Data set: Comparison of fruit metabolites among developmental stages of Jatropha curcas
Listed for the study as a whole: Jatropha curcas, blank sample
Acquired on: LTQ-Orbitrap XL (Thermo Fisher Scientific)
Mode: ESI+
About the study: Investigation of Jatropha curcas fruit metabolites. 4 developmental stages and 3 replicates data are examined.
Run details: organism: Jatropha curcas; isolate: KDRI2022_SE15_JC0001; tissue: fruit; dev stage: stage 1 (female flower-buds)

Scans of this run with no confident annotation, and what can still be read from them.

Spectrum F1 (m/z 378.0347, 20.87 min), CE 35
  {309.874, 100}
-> Reads as inorganic or metal-containing ion. This scan alone may not settle the call. (p = 0.78)

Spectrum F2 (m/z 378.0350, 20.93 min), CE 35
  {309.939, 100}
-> Reads as inorganic or metal-containing ion. This scan alone may not settle the call. (p = 0.78)

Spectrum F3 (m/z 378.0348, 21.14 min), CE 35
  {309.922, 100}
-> Reads as inorganic or metal-containing ion. This scan alone may not settle the call. (p = 0.78)

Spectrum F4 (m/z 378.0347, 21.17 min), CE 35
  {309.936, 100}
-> Reads as inorganic or metal-containing ion. This scan alone may not settle the call. (p = 0.78)

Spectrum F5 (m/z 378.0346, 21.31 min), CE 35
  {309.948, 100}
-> Reads as inorganic or metal-containing ion. This scan alone may not settle the call. (p = 0.78)

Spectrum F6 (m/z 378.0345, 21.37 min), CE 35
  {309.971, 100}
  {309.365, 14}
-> Reads as inorganic or metal-containing ion. This scan alone may not settle the call. (p = 0.78)

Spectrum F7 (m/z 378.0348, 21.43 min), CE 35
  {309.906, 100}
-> Reads as inorganic or metal-containing ion. This scan alone may not settle the call. (p = 0.78)

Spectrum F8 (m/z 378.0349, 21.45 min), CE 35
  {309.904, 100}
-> Reads as inorganic or metal-containing ion. This scan alone may not settle the call. (p = 0.78)
